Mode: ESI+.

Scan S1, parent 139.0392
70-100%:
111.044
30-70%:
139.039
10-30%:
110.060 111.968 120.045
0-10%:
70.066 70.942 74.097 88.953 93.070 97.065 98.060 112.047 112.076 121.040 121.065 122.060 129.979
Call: Likely formula C7H6O3 ([M+H]+, ion C7H7O3+). Elutes at 0.6 min.
Possible structures for C7H6O3 [M+H]+ (probability): COC1=CC(=O)C=CC1=O 0.11 | 4-methoxycyclohexa-3,5-diene-1,2-dione, COC1=CC(=O)C(=O)C=C1 0.10 | 2,5-Dihydroxybenzaldehyde, O=Cc1cc(O)ccc1O 0.05 | 2-hydroxy-5-methylcyclohexa-2,5-diene-1,4-dione, CC1=CC(=O)C(O)=CC1=O 0.05 | something else 0.69
Annotated peaks: 139.039: C7H7O3+ (precursor) | 111.044: C6H7O2+ (loss of CO)

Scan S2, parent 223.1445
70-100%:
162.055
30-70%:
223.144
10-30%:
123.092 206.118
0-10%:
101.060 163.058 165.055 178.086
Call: Likely formula C12H15NO2 ([M+NH4]+, ion C12H19N2O2+). Some main peaks are unassigned, so the spectrum may be mixed. Elutes at 0.6 min.

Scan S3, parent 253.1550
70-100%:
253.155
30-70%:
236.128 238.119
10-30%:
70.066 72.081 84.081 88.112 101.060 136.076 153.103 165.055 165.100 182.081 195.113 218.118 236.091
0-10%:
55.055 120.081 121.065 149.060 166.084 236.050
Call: Likely formula C13H20N2O3 ([M+H]+, ion C13H21N2O3+). Elutes at 0.5 min.
Possible structures for C13H20N2O3 [M+H]+ (probability): N-(4-aminobutyl)-3-(3,4-dihydroxyphenyl)propanimidic acid, NCCCCNC(=O)CCc1ccc(O)c(O)c1 0.44 | NCCCCNC(Cc1ccc(O)cc1)C(=O)O 0.08 | something else 0.48
Annotated peaks: 253.155: C13H21N2O3+ (precursor) | 236.128: C13H18NO3+ (loss of NH3) | 218.118: C13H16NO2+ (loss of H2O + NH3) | 195.113: C10H15N2O2+ (loss of C3H6O) | 182.081: C9H12NO3+ (loss of C4H9N) | 165.055: C9H9O3+ (loss of C4H12N2) | 153.103: C8H13N2O+ (loss of C5H8O2) | 149.060: C9H9O2+ (loss of C4H12N2O) | 136.076: C8H10NO+ (loss of C5H11NO2) | 121.065: C8H9O+ (loss of C5H12N2O2) | 120.081: C8H10N+ (loss of C5H11NO3) | 101.060: C5H9O2+ (loss of C8H12N2O) | 88.112: C5H14N+ (loss of C8H7NO3) | 84.081: C5H10N+ (loss of C8H11NO3) | 72.081: C4H10N+ (loss of C9H11NO3) | 70.066: C4H8N+ (loss of C9H13NO3) | 55.055: C4H7+ (loss of C9H14N2O3)

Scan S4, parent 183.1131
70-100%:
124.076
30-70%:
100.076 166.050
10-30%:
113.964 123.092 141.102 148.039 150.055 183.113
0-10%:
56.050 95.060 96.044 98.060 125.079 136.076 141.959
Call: Composition C9H15N2O2+; not identified further. A better scan would help confirm this. Elutes at 0.4 min.
Possible structures for C9H14N2O2 [M+H]+ (probability): CC(=O)NCCCN1CC=CC1=O (in silico) 0.07 | CC#CC(=O)NCCCNC(C)=O (in silico) 0.03 | something else 0.90
Annotated peaks: 183.113: C9H15N2O2+ (precursor) | 141.102: C7H13N2O+ (loss of C2H2O) | 136.076: C8H10NO+ (loss of CH5NO) | 124.076: C7H10NO+ (loss of C2H5NO) | 123.092: C7H11N2+ (loss of C2H4O2) | 100.076: C5H10NO+ (loss of C4H5NO) | 98.060: C5H8NO+ (loss of C4H7NO) | 96.044: C5H6NO+ (loss of C4H9NO) | 95.060: C5H7N2+ (loss of C4H8O2) | 56.050: C3H6N+ (loss of C6H9NO2)

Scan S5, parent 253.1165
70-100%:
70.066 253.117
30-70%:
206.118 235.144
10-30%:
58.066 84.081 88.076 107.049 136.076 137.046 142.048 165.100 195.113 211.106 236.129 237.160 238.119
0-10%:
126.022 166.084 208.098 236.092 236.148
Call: Likely formula C10H18N2O4 ([M+Na]+, ion C10H18N2NaO4+). This ion alone may not settle the call. Elutes at 0.5 min.
Annotated peaks: 253.117: C10H18N2NaO4+ (precursor) | 211.106: C8H16N2NaO3+ (loss of C2H2O) | 195.113: C10H15N2O2+ (loss of H3NaO2) | 166.084: C7H13NNaO2+ (loss of C3H5NO2) | 165.100: C7H14N2NaO+ (loss of C3H4O3) | 142.048: C4H9NNaO3+ (loss of C6H9NO) | 136.076: C8H10NO+ (loss of C2H8NNaO3) | 107.049: C7H7O+ (loss of C3H11N2NaO3) | 88.076: C4H10NO+ (loss of C6H8NNaO3) | 84.081: C5H10N+ (loss of C5H8NNaO4) | 70.066: C4H8N+ (loss of C6H10NNaO4) | 58.066: C3H8N+ (loss of C7H10NNaO4)

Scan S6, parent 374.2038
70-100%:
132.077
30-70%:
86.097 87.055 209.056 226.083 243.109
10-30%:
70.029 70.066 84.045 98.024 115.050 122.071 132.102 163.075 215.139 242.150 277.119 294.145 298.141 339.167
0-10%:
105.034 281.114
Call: Tentatively Asn-Gln-Ile, CCC(C)C(NC(=O)C(CCC(N)=O)NC(=O)C(N)CC(N)=O)C(=O)O or a related isomer (C15H27N5O6, [M+H]+). Elutes at 0.6 min.
Possible structures for C15H27N5O6 [M+H]+ (probability): Asn-Gln-Ile, CCC(C)C(NC(=O)C(CCC(N)=O)NC(=O)C(N)CC(N)=O)C(=O)O 0.20 | Asn-Gln-Leu, CC(C)CC(NC(=O)C(CCC(N)=O)NC(=O)C(N)CC(N)=O)C(=O)O 0.11 | something else 0.69
Annotated peaks: 339.167: C15H23N4O5+ (loss of H2O + NH3) | 298.141: C13H20N3O5+ (loss of C2H8N2O) | 294.145: C14H20N3O4+ (loss of CH8N2O2) | 281.114: C13H17N2O5+ (loss of C2H11N3O) | 277.119: C14H17N2O4+ (loss of CH11N3O2) | 243.109: C9H15N4O4+ (loss of C6H13NO2) | 242.150: C11H20N3O3+ (loss of C4H8N2O3) | 226.083: C9H12N3O4+ (loss of C6H16N2O2) | 215.139: C10H19N2O3+ (loss of C5H9N3O3) | 163.075: C10H11O2+ | 132.102: C6H14NO2+ | 132.077: C4H10N3O2+ | 122.071: C6H8N3+ | 115.050: C4H7N2O2+ | 105.034: C7H5O+ | 98.024: C4H4NO2+ | 87.055: C3H7N2O+ | 86.097: C5H12N+ | 84.045: C4H6NO+ | 70.066: C4H8N+ | 70.029: C3H4NO+

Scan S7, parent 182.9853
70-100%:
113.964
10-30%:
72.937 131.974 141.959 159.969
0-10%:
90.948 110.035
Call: Reads as inorganic or metal-containing ion. Elutes at 0.6 min.

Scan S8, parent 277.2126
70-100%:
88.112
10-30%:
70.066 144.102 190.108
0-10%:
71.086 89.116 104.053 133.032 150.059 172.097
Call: Fragments with one fitting formula: 144.102 C7H14NO2+, 88.112 C5H14N+, 71.086 C5H11+, 70.066 C4H8N+. Formula candidates: C13H29N2O4+ (score 0.26, explains 76%). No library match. Elutes at 0.5 min.

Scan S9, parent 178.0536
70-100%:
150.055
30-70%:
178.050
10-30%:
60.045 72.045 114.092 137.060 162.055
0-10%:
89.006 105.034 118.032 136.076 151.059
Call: Fragments with one fitting formula: 114.092 C6H12NO+, 72.045 C3H6NO+, 60.045 C2H6NO+. No formula scored well. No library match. Elutes at 0.6 min.

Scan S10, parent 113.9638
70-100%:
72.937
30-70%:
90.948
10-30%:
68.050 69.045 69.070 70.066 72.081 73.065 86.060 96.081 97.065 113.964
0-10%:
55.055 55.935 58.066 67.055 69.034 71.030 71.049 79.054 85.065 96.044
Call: Likely iron adduct ion: FeC2H4NO+. Elutes at 0.7 min.

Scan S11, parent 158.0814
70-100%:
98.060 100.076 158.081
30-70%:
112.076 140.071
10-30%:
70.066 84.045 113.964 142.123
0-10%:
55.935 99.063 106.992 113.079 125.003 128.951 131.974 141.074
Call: Likely formula C7H11NO3 ([M+H]+, ion C7H12NO3+). Elutes at 0.5 min.
Possible structures for C7H11NO3 [M+H]+ (probability): N-acetylproline, CC(=O)N1CCCC1C(=O)O 0.14 | something else 0.86
Annotated peaks: 158.081: C7H12NO3+ (precursor) | 140.071: C7H10NO2+ (loss of H2O) | 112.076: C6H10NO+ (loss of CH2O2) | 100.076: C5H10NO+ (loss of C2H2O2) | 98.060: C5H8NO+ (loss of C2H4O2) | 84.045: C4H6NO+ (loss of C3H6O2) | 70.066: C4H8N+ (loss of C3H4O3)

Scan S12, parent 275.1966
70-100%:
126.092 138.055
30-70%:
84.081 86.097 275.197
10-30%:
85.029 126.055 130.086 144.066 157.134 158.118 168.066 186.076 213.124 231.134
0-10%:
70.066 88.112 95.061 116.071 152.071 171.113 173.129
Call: Best ion formula, uncertain: C13H27N2O4+. Elutes at 0.5 min.
Annotated peaks: 275.197: C13H27N2O4+ (precursor) | 231.134: C10H19N2O4+ (loss of C3H8) | 213.124: C10H17N2O3+ (loss of C3H10O) | 173.129: C8H17N2O2+ (loss of C5H10O2) | 171.113: C8H15N2O2+ (loss of C5H12O2) | 158.118: C8H16NO2+ (loss of C5H11NO2) | 157.134: C8H17N2O+ (loss of C5H10O3) | 144.066: C6H10NO3+ (loss of C7H17NO) | 138.055: C7H8NO2+ (loss of C6H19NO2) | 130.086: C6H12NO2+ (loss of C7H15NO2) | 126.092: C7H12NO+ (loss of C6H15NO3) | 126.055: C6H8NO2+ (loss of C7H19NO2) | 116.071: C5H10NO2+ (loss of C8H17NO2) | 95.061: C5H7N2+ (loss of C8H20O4) | 88.112: C5H14N+ (loss of C8H13NO4) | 86.097: C5H12N+ (loss of C8H15NO4) | 85.029: C4H5O2+ (loss of C9H22N2O2) | 84.081: C5H10N+ (loss of C8H17NO4) | 70.066: C4H8N+

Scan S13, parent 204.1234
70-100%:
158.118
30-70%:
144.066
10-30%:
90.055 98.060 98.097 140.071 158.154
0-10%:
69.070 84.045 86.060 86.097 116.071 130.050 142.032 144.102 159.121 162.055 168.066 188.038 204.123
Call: Composition C9H18NO4+; not identified further. Likely class: Carboxylic acids and derivatives. A better scan would help confirm this. Elutes at 0.5 min.
Annotated peaks: 204.123: C9H18NO4+ (precursor) | 158.118: C8H16NO2+ (loss of CH2O2) | 144.102: C7H14NO2+ (loss of C2H4O2) | 144.066: C6H10NO3+ (loss of C3H8O) | 140.071: C7H10NO2+ (loss of C2H8O2) | 130.050: C5H8NO3+ (loss of C4H10O) | 116.071: C5H10NO2+ (loss of C4H8O2) | 98.097: C6H12N+ (loss of C3H6O4) | 98.060: C5H8NO+ (loss of C4H10O3) | 90.055: C3H8NO2+ (loss of C6H10O2) | 86.097: C5H12N+ (loss of C4H6O4) | 86.060: C4H8NO+ (loss of C5H10O3) | 84.045: C4H6NO+ (loss of C5H12O3) | 69.070: C5H9+ (loss of C4H9NO4)

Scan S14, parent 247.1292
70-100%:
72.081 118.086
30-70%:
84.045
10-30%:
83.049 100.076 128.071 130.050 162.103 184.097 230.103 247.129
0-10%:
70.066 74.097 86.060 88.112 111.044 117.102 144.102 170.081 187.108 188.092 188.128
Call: Tentatively gamma-glutamylvaline, CC(C)C(NC(=O)CCC(N)C(=O)O)C(=O)O (C10H18N2O5, [M+H]+). Likely class: Carboxylic acids and derivatives. Elutes at 0.5 min.
Possible structures for C10H18N2O5 [M+H]+ (probability): gamma-glutamylvaline, CC(C)C(NC(=O)CCC(N)C(=O)O)C(=O)O 0.66 | 2-amino-5-[[(1S)-1-carboxybutyl]amino]-5-oxopentanoic acid, CCCC(NC(=O)CCC(N)C(=O)O)C(=O)O 0.04 | something else 0.30
Annotated peaks: 247.129: C10H19N2O5+ (precursor) | 230.103: C10H16NO5+ (loss of NH3) | 188.128: C9H18NO3+ (loss of CHNO2) | 188.092: C8H14NO4+ (loss of C2H5NO) | 187.108: C8H15N2O3+ (loss of C2H4O2) | 184.097: C9H14NO3+ (loss of CH5NO2) | 170.081: C8H12NO3+ (loss of C2H7NO2) | 144.102: C7H14NO2+ (loss of C3H5NO3) | 130.050: C5H8NO3+ (loss of C5H11NO2) | 128.071: C6H10NO2+ (loss of C4H9NO3) | 118.086: C5H12NO2+ (loss of C5H7NO3) | 117.102: C5H13N2O+ (loss of C5H6O4) | 111.044: C6H7O2+ (loss of C4H12N2O3) | 100.076: C5H10NO+ (loss of C5H9NO4) | 88.112: C5H14N+ (loss of C5H5NO5) | 86.060: C4H8NO+ (loss of C6H11NO4) | 84.045: C4H6NO+ (loss of C6H13NO4) | 83.049: C5H7O+ (loss of C5H12N2O4) | 74.097: C4H12N+ (loss of C6H7NO5) | 72.081: C4H10N+ (loss of C6H9NO5) | 70.066: C4H8N+ (loss of C6H11NO5)

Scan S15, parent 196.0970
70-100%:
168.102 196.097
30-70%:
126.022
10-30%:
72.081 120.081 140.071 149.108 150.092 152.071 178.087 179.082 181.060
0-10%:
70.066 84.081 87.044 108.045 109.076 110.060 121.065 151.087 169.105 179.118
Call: Likely formula C10H13NO3 ([M+H]+, ion C10H14NO3+). Elutes at 0.5 min.
Annotated peaks: 196.097: C10H14NO3+ (precursor) | 178.087: C10H12NO2+ (loss of H2O) | 168.102: C9H14NO2+ (loss of CO) | 152.071: C8H10NO2+ (loss of C2H4O) | 150.092: C9H12NO+ (loss of CH2O2) | 140.071: C7H10NO2+ (loss of C3H4O) | 121.065: C8H9O+ (loss of C2H5NO2) | 120.081: C8H10N+ (loss of C2H4O3) | 110.060: C6H8NO+ (loss of C4H6O2) | 108.045: C6H6NO+ (loss of C4H8O2) | 87.044: C4H7O2+ (loss of C6H7NO) | 84.081: C5H10N+ (loss of C5H4O3) | 72.081: C4H10N+ (loss of C6H4O3) | 70.066: C4H8N+ (loss of C6H6O3)

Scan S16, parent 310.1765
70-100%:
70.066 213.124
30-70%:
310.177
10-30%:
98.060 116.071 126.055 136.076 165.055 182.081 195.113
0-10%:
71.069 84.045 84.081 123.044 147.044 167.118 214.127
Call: Likely Pro-Pro-Pro, O=C(O)C1CCCN1C(=O)C1CCCN1C(=O)C1CCCN1 or a close isomer (C15H23N3O4, [M+H]+). Likely class: Polypeptides. Elutes at 0.6 min.
Possible structures for C15H23N3O4 [M+H]+ (probability): Pro-Pro-Pro, O=C(O)C1CCCN1C(=O)C1CCCN1C(=O)C1CCCN1 0.76 | something else 0.24
Annotated peaks: 310.177: C15H24N3O4+ (precursor) | 213.124: C10H17N2O3+ (loss of C5H7NO) | 195.113: C10H15N2O2+ (loss of C5H9NO2) | 182.081: C9H12NO3+ (loss of C6H12N2O) | 167.118: C9H15N2O+ (loss of C6H9NO3) | 165.055: C9H9O3+ (loss of C6H15N3O) | 147.044: C9H7O2+ (loss of C6H17N3O2) | 136.076: C8H10NO+ (loss of C7H14N2O3) | 126.055: C6H8NO2+ (loss of C9H16N2O2) | 123.044: C7H7O2+ (loss of C8H17N3O2) | 116.071: C5H10NO2+ (loss of C10H14N2O2) | 98.060: C5H8NO+ | 84.081: C5H10N+ | 84.045: C4H6NO+ | 70.066: C4H8N+

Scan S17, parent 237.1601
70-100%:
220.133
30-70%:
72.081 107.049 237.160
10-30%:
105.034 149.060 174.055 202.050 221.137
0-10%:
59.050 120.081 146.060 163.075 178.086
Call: Tentatively N-(4-aminobutyl)-3-(4-hydroxyphenyl)propanimidic acid, NCCCCNC(=O)CCc1ccc(O)cc1 (C13H20N2O2, [M+H]+). Elutes at 0.7 min.
Possible structures for C13H20N2O2 [M+H]+ (probability): N-(4-aminobutyl)-3-(4-hydroxyphenyl)propanimidic acid, NCCCCNC(=O)CCc1ccc(O)cc1 0.53 | N-(4-aminobutyl)-3-(2-hydroxyphenyl)propanamide, NCCCCNC(=O)CCc1ccccc1O 0.09 | something else 0.38
Annotated peaks: 237.160: C13H21N2O2+ (precursor) | 220.133: C13H18NO2+ (loss of NH3) | 178.086: C10H12NO2+ (loss of C3H9N) | 163.075: C10H11O2+ (loss of C3H10N2) | 149.060: C9H9O2+ (loss of C4H12N2) | 120.081: C8H10N+ (loss of C5H11NO2) | 107.049: C7H7O+ (loss of C6H14N2O) | 105.034: C7H5O+ (loss of C6H16N2O) | 72.081: C4H10N+ (loss of C9H11NO2) | 59.050: C3H7O+ (loss of C10H14N2O)

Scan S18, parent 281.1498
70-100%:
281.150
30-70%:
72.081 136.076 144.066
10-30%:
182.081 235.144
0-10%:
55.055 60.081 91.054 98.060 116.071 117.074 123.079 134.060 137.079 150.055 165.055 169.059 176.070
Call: Tentatively Val-Tyr, CC(C)C(N)C(=O)NC(Cc1ccc(O)cc1)C(=O)O or a related isomer (C14H20N2O4, [M+H]+). Likely class: Carboxylic acids and derivatives. Elutes at 0.6 min.
Possible structures for C14H20N2O4 [M+H]+ (probability): Val-Tyr, CC(C)C(N)C(=O)NC(Cc1ccc(O)cc1)C(=O)O 0.66 | something else 0.34
Annotated peaks: 281.150: C14H21N2O4+ (precursor) | 235.144: C13H19N2O2+ (loss of CH2O2) | 182.081: C9H12NO3+ (loss of C5H9NO) | 176.070: C10H10NO2+ (loss of C4H11NO2) | 165.055: C9H9O3+ (loss of C5H12N2O) | 150.055: C8H8NO2+ (loss of C6H13NO2) | 144.066: C6H10NO3+ (loss of C8H11NO) | 136.076: C8H10NO+ (loss of C6H11NO3) | 134.060: C8H8NO+ (loss of C6H13NO3) | 116.071: C5H10NO2+ (loss of C9H11NO2) | 98.060: C5H8NO+ (loss of C9H13NO3) | 91.054: C7H7+ (loss of C7H14N2O4) | 72.081: C4H10N+ | 60.081: C3H10N+ | 55.055: C4H7+

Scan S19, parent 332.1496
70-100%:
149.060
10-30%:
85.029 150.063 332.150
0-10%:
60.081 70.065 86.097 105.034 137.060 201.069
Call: Likely Diethylene glycol dibenzoate, O=C(OCCOCCOC(=O)c1ccccc1)c1ccccc1 or a close isomer (C18H18O5, [M+NH4]+). Elutes at 0.6 min.
Possible structures for C18H18O5 [M+NH4]+ (probability): Diethylene glycol dibenzoate, O=C(OCCOCCOC(=O)c1ccccc1)c1ccccc1 0.45 | something else 0.55
Annotated peaks: 332.150: C18H22NO5+ (precursor) | 201.069: C16H9+ (loss of C2H13NO5) | 149.060: C9H9O2+ (loss of C9H13NO3) | 137.060: C8H9O2+ (loss of C10H13NO3) | 105.034: C7H5O+ | 85.029: C4H5O2+

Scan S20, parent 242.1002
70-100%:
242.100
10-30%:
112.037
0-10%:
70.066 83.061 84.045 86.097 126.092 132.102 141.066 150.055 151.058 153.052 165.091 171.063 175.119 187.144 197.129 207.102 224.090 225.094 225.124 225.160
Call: Likely pantothenic acid, CC(C)(CO)C(O)C(=O)NCCC(=O)O (C9H17NO5, [M+Na]+). Elutes at 0.6 min.
Possible structures for C9H17NO5 [M+Na]+ (probability): pantothenic acid, CC(C)(CO)C(O)C(=O)NCCC(=O)O 0.79 | something else 0.21
Annotated peaks: 242.100: C9H17NNaO5+ (precursor) | 224.090: C9H15NNaO4+ (loss of H2O) | 171.063: C6H12NaO4+ (loss of C3H5NO) | 153.052: C6H10NaO3+ (loss of C3H7NO2) | 150.055: C8H8NO2+ (loss of CH9NaO3) | 132.102: C6H14NO2+ (loss of C3H3NaO3) | 126.092: C7H12NO+ (loss of C2H5NaO4) | 112.037: C3H7NNaO2+ (loss of C6H10O3) | 86.097: C5H12N+ (loss of C4H5NaO5) | 84.045: C4H6NO+ (loss of C5H11NaO4) | 70.066: C4H8N+ (loss of C5H9NaO5)

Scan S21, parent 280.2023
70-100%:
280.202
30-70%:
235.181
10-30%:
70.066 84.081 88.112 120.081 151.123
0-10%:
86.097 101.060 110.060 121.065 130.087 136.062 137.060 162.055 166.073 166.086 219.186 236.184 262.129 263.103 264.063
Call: Best ion formula, uncertain: C15H26N3O2+. Elutes at 0.4 min.
Annotated peaks: 280.202: C15H26N3O2+ (precursor) | 235.181: C14H23N2O+ (loss of CH3NO) | 219.186: C14H23N2+ (loss of CH3NO2) | 166.086: C9H12NO2+ (loss of C6H14N2) | 151.123: C9H15N2+ (loss of C6H11NO2) | 137.060: C8H9O2+ (loss of C7H17N3) | 130.087: C6H12NO2+ (loss of C9H14N2) | 121.065: C8H9O+ (loss of C7H17N3O) | 120.081: C8H10N+ (loss of C7H16N2O2) | 110.060: C6H8NO+ (loss of C9H18N2O) | 101.060: C5H9O2+ (loss of C10H17N3) | 88.112: C5H14N+ (loss of C10H12N2O2) | 86.097: C5H12N+ (loss of C10H14N2O2) | 84.081: C5H10N+ (loss of C10H16N2O2) | 70.066: C4H8N+

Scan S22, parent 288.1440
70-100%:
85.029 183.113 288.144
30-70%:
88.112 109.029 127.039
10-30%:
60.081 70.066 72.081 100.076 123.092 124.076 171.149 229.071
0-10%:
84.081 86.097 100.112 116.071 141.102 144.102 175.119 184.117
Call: Best ion formula, uncertain: C13H22NO6+. Elutes at 0.4 min.
Annotated peaks: 288.144: C13H22NO6+ (precursor) | 229.071: C10H13O6+ (loss of C3H9N) | 144.102: C7H14NO2+ (loss of C6H8O4) | 127.039: C6H7O3+ (loss of C7H15NO3) | 124.076: C7H10NO+ (loss of C6H12O5) | 116.071: C5H10NO2+ (loss of C8H12O4) | 109.029: C6H5O2+ (loss of C7H17NO4) | 100.112: C6H14N+ (loss of C7H8O6) | 100.076: C5H10NO+ (loss of C8H12O5) | 88.112: C5H14N+ | 86.097: C5H12N+ | 85.029: C4H5O2+ | 84.081: C5H10N+ | 72.081: C4H10N+ | 70.066: C4H8N+ | 60.081: C3H10N+

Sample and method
Sample origin: Mus musculus
Instrument: Q Exactive
Study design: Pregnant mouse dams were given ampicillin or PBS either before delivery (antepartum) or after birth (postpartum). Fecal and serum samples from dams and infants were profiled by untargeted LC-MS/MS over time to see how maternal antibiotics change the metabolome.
Material: feces
Method: C18 positive mode DDA Q Exactive
Dataset: Maternal Infant Mouse Antibiotics
